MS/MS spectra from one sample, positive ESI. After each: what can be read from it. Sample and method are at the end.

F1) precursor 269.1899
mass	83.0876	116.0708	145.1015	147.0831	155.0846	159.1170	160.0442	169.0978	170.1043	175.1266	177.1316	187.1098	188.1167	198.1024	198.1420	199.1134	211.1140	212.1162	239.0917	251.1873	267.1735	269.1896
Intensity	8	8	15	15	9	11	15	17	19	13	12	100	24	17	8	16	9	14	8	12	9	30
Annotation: Tentative composition C19H25O+. This scan alone may not settle the call. Some main peaks are unassigned, so the spectrum may be mixed. tR 4.0 min.

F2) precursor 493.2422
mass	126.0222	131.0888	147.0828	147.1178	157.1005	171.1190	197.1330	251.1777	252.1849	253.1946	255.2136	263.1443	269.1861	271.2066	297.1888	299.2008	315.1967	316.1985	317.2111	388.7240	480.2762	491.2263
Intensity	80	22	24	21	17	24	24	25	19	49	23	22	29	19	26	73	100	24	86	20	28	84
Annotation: Precursor loses C6H8O6 to 317.2111. By mass alone: 157.1005 C12H13+, 147.1178 C11H15+. No formula scored well. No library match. tR 3.8 min.

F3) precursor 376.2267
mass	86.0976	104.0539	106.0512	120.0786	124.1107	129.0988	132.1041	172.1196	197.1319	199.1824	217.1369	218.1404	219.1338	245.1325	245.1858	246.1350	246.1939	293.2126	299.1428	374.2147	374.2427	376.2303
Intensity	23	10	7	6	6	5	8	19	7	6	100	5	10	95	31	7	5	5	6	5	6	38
assignment	-	-	-	-	-	-	-	-	C15H17+	-	C10H21N2OS+	-	C9H19N2O4+	C11H21N2O2S+	C12H25N2O3+	-	-	-	C14H23N2O3S+	-	-	C17H34N3O4S+ (precursor)
Annotation: Ion C17H34N3O4S+, likely [M+H]+ of C17H33N3O4S; structure open. This scan alone may not settle the call. (p = 0.71). tR 3.5 min.
Ranked candidates for C17H33N3O4S [M+H]+: 0.11 Met-Ile-Leu, CCC(C)C(NC(=O)C(N)CCSC)C(=O)NC(CC(C)C)C(=O)O; 0.10 Met-Ile-Ile, CCC(C)C(NC(=O)C(NC(=O)C(N)CCSC)C(C)CC)C(=O)O; 0.08 Met-Leu-Leu, CSCCC(N)C(=O)NC(CC(C)C)C(=O)NC(CC(C)C)C(=O)O; 0.07 Met-Leu-Ile, CCC(C)C(NC(=O)C(CC(C)C)NC(=O)C(N)CCSC)C(=O)O; 0.05 Leu-Met-Ile, CCC(C)C(NC(=O)C(CCSC)NC(=O)C(N)CC(C)C)C(=O)O; 0.59 none of these

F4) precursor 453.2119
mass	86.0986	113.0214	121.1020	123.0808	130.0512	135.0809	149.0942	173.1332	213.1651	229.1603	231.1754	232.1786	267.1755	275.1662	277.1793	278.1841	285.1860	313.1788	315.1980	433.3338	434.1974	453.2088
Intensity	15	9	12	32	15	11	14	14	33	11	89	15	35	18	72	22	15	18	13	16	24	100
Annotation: Precursor loses C6H8O6 to 277.1793. By mass alone: 173.1332 C13H17+, 135.0809 C9H11O+, 123.0808 C8H11O+, 121.1020 C9H13+. Candidate ion formulas, none certain: C24H29N4O5+ 0.24. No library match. tR 3.9 min.

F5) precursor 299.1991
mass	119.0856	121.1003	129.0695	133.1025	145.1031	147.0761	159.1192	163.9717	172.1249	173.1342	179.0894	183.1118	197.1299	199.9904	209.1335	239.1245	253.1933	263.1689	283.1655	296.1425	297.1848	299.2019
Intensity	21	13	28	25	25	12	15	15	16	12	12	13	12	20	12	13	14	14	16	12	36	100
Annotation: The ion is C20H27O2+. This scan alone may not settle the call. tR 4.2 min.

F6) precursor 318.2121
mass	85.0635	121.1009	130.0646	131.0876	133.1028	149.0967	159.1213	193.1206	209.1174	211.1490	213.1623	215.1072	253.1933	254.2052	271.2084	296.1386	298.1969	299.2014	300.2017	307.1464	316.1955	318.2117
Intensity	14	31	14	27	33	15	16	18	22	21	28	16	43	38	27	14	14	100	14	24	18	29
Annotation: Precursor loses H2O to 300.2017. No formula scored well. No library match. tR 3.9 min.

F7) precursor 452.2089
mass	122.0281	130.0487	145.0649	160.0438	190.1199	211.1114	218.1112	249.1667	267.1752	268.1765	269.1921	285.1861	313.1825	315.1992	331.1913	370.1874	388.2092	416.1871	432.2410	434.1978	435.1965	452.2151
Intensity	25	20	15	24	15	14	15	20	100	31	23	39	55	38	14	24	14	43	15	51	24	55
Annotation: Precursor loses H2O to 434.1978, 2 H2O to 416.1871. No formula scored well. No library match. tR 3.8 min.

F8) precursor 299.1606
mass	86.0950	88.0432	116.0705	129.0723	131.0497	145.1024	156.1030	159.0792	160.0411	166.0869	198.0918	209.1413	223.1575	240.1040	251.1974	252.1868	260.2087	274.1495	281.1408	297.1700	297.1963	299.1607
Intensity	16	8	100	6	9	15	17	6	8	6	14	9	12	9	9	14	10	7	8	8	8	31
assignment	-	-	C5H10NO2+	-	C9H7O+	-	-	-	-	C9H12NO2+	C13H12NO+	-	C13H21NO2+•	-	-	-	-	-	-	-	-	C14H23N2O5+ (precursor)
Annotation: Tentative composition C14H23N2O5+. (p = 0.58). tR 3.4 min.
Ranked candidates for C14H22N2O5 [M+H]+: 0.18 CCC(C)C(NC(=O)C1CO1)C(=O)N1CCCC1C(=O)O; 0.82 none of these

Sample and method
Species: Mus musculus
MS platform: maXis
Preparation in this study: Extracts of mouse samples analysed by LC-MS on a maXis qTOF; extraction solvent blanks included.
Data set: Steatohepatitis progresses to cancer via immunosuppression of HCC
